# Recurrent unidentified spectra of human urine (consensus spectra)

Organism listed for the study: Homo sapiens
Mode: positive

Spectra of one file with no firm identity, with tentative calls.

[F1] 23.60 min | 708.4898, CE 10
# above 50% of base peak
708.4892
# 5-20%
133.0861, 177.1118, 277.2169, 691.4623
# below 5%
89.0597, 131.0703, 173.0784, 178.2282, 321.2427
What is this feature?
Best ion formula, uncertain: C36H70NO12+.

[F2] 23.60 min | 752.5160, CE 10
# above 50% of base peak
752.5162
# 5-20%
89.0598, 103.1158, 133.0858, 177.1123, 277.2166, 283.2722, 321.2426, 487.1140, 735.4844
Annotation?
Best ion formula, uncertain: C38H74NO13+.

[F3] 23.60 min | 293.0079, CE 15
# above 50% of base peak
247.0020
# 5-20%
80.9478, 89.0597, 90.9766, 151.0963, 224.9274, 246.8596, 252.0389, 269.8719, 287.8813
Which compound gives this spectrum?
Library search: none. Ranked ion formulas (unconfirmed): C8H9N2O8S+, score 0.09. Losses from the precursor: CH2O2 to 247.0020. By mass alone: 89.0597 C4H9O2+.

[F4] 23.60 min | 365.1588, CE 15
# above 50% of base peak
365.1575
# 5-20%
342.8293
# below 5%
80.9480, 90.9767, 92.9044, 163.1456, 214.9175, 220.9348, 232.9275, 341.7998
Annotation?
Best ion formula, uncertain: C14H30KO8+. This ion alone may not settle the call.

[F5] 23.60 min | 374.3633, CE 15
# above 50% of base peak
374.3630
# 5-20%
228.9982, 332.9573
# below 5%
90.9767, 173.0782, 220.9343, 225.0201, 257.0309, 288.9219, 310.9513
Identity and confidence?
Best ion formula, uncertain: C22H48NO3+. This scan alone may not settle the call.

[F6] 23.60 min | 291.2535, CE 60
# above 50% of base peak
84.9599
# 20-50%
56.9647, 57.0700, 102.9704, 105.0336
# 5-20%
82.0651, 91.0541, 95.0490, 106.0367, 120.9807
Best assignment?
Ion formula C16H35O4+; adduct and structure open. This scan alone may not settle the call. Much of the strong signal is not assigned to this ion.

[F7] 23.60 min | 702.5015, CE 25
# above 50% of base peak
87.0444 [C4H7O2+]
# 20-50%
59.0494 [C3H7O+]
# 5-20%
115.0754 [C6H11O2+], 117.0913 [C6H13O2+], 175.1332 [C9H19O3+], 178.2252
# below 5%
57.0337, 135.0694, 203.1288, 230.2000
Which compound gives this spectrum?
Likely formula C34H68O13 ([M+NH4]+, ion C34H72NO13+).

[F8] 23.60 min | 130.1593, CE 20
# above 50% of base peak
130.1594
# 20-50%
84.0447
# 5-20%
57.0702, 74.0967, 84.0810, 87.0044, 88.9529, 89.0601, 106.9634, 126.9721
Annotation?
Best ion formula, uncertain: C8H20N+.

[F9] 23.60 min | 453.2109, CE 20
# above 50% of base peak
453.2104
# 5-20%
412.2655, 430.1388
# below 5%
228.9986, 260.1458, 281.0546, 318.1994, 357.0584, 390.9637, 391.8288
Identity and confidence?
Ion formula C18H38KO10+; adduct and structure open. This ion alone may not settle the call.

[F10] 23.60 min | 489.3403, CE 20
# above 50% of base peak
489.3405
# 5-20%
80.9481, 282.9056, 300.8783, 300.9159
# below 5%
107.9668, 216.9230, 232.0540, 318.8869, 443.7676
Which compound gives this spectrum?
Ion formula C24H50NaO8+; adduct and structure open. This ion alone may not settle the call.

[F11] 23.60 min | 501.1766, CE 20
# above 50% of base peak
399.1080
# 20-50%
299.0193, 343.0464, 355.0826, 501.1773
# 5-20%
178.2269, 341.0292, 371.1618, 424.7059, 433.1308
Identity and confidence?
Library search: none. Ranked ion formulas (unconfirmed): C26H29O10+, score 0.54. Under C26H29O10+: peaks explained: 399.1080 C21H19O8+, 355.0826 C19H15O7+, 343.0464 C17H11O8+, 341.0292 C17H9O8+.

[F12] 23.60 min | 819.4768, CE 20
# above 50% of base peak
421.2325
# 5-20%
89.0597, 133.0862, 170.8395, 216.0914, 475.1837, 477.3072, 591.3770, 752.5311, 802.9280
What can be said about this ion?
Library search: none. No confident formula. By mass alone: 133.0862 C6H13O3+, 89.0597 C4H9O2+.

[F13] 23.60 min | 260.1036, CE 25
# above 50% of base peak
188.1189 [C11H14N3+ (loss of C2O3)], 216.1137 [C12H14N3O+ (loss of CO2)], 260.1037 [C13H14N3O3+ precursor]
# 20-50%
109.0764 [C6H9N2+], 237.0063, 255.0168
# 5-20%
95.0605 [C5H7N2+], 121.0766 [C7H9N2+], 172.9431, 237.0439
What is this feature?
Best ion formula, uncertain: C13H14N3O3+.

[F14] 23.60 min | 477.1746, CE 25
# above 50% of base peak
301.1417 [C16H22NaO4+]
# below 5%
89.0599, 133.0864 [C6H13O3+]
Best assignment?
Likely formula C22H30O10 ([M+Na]+, ion C22H30NaO10+).

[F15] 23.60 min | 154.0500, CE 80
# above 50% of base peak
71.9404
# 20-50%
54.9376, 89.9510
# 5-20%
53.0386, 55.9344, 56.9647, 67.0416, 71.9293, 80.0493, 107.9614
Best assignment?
Likely formula C7H7NO3 ([M+H]+, ion C7H8NO3+). Much of the strong signal is not assigned to this ion.

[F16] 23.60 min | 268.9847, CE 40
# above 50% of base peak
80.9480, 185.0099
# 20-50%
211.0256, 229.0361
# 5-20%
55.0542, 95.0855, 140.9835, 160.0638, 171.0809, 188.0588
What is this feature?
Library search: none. No confident formula. By mass alone: 55.0542 C4H7+.

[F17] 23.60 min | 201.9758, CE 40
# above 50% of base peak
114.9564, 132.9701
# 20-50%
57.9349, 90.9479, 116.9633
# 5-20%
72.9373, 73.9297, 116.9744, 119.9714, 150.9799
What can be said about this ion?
Likely inorganic or metal-containing ion.

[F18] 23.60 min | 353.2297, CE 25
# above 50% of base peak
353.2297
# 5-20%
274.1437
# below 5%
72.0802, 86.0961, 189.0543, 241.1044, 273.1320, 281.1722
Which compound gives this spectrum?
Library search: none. No confident formula.

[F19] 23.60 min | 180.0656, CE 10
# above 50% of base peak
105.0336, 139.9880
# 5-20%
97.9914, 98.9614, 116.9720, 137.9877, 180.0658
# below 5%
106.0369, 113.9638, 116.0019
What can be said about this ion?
Ion formula C9H10NO3+; adduct and structure open. Much of the strong signal is not assigned to this ion.

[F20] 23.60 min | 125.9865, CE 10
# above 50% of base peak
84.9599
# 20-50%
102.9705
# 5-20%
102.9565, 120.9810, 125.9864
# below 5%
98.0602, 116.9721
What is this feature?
Reads as calcium adduct ion (CaC3H4NO2+).

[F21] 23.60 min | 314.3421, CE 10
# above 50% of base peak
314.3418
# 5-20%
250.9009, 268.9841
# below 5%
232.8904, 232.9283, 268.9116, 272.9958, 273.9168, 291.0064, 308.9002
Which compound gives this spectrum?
Best ion formula, uncertain: C20H44NO+.

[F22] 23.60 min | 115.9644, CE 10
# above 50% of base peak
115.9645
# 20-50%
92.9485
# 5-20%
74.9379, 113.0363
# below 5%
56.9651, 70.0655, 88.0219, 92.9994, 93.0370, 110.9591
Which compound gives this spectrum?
Likely inorganic or metal-containing ion.

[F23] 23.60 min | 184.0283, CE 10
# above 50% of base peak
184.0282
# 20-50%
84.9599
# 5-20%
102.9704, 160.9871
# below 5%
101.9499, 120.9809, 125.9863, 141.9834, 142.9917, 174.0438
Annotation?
Likely inorganic or metal-containing ion.

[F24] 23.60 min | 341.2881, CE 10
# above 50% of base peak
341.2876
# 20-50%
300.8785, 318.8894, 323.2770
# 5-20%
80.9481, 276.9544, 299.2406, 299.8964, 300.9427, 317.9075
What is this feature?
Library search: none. No confident formula. Losses from the precursor: H2O to 323.2770, C3H6 to 299.2406.

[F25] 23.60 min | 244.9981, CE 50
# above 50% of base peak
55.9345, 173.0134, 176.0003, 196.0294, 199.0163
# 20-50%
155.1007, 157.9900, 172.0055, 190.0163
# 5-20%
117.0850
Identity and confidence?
Reads as iron adduct ion (FeC7H11NO5+).

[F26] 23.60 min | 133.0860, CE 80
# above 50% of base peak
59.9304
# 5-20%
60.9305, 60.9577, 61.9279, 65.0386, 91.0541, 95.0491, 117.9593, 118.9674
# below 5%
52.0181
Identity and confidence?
Best ion formula, uncertain: C6H13O3+. May be an in-source fragment. Much of the strong signal is not assigned to this ion.

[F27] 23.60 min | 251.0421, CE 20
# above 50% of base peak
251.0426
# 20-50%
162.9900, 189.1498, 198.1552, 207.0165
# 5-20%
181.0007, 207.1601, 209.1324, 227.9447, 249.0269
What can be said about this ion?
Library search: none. No confident formula.

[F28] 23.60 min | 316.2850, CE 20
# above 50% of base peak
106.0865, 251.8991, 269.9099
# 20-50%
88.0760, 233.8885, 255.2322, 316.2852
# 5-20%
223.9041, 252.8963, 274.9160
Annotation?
Likely formula C18H37NO3 ([M+H]+, ion C18H38NO3+). Much of the strong signal is not assigned to this ion.

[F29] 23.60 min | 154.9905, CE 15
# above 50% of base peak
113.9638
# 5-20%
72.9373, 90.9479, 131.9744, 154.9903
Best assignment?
Likely inorganic or metal-containing ion.

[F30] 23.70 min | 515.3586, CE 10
# above 50% of base peak
515.3579 [C28H51O8+ precursor]
# 20-50%
403.2331 [C20H35O8+]
# 5-20%
133.0860, 177.1120, 321.2430 [C20H33O3+]
# below 5%
89.0597, 173.0785, 178.2275, 209.1173 [C12H17O3+], 277.2159 [C18H29O2+]
What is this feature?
Best ion formula, uncertain: C28H51O8+.
Structure candidates for C28H50O8 [M+H]+, most likely first: CCCCCCCCc1ccc(OCCOCCOCCOCCOCCOCCOCCO)cc1, p=30%; CC(C)(C)CC(C)(C)c1ccc(OCCOCCOCCOCCOCCOCCOCCO)cc1, p=13%; other, p=57%
